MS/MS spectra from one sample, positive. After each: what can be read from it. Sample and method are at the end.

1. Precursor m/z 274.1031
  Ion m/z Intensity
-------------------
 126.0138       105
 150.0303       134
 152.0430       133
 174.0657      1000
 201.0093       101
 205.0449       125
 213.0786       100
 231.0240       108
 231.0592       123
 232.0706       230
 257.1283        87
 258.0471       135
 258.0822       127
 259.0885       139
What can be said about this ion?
Formula candidates: C13H21ClNOS+, score 0.10; C10H16N3O6+, score 0.10. Retention 61 s.

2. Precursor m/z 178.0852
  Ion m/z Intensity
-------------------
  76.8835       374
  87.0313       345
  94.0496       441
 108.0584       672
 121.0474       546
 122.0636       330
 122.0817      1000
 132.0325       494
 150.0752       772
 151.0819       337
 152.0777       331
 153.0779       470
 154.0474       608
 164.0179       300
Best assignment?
Ion formula probably C10H12NO2+. A better scan would help confirm this. Retention 65 s.

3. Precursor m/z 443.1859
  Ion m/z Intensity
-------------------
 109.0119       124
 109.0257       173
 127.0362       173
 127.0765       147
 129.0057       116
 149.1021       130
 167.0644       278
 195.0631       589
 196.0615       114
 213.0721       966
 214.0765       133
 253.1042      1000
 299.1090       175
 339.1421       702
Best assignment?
Small ions: 127.0765 C7H11O2+. Retention 96 s.

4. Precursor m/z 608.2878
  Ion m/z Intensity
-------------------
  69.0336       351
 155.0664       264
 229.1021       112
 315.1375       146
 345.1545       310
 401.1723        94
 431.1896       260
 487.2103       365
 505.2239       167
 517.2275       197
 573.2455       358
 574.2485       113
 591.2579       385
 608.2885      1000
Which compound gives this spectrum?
Losses from the precursor: NH3 to 591.2579, C3H9NO2 to 517.2275. Retention 121 s.

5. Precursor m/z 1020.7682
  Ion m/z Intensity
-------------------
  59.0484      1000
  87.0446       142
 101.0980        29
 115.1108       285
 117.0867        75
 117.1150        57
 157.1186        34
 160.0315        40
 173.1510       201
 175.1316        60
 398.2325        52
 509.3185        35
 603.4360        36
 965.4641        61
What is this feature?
Small ions: 87.0446 C4H7O2+, 59.0484 C3H7O+. Retention 186 s.

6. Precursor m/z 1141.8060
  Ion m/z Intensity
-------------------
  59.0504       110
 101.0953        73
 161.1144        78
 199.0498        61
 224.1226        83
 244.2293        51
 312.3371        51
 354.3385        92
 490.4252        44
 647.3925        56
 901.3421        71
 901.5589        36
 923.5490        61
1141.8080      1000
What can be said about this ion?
Small ions: 59.0504 C3H7O+. Retention 192 s.

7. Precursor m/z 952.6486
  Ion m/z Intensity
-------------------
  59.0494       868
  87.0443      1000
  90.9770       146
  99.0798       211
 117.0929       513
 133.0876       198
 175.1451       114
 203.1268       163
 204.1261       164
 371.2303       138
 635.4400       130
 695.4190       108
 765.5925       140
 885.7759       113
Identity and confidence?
Small ions: 87.0443 C4H7O2+, 59.0494 C3H7O+. Retention 216 s.

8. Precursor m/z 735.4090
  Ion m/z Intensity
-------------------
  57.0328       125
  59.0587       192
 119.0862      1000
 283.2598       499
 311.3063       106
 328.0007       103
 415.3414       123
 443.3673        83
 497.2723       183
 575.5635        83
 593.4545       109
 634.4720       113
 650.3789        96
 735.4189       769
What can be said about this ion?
Small ions: 59.0587 C2H7N2+, 57.0328 C3H5O+. Retention 217 s.

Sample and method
Organism or sample type: Antarctic bacteria
Instrument: Agilent QTOF
Study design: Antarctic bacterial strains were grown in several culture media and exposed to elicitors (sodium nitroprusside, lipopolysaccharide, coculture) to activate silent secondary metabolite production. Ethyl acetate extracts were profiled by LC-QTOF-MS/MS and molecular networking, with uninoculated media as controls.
This injection: medium: R2YE; treatment: untreated control
Title: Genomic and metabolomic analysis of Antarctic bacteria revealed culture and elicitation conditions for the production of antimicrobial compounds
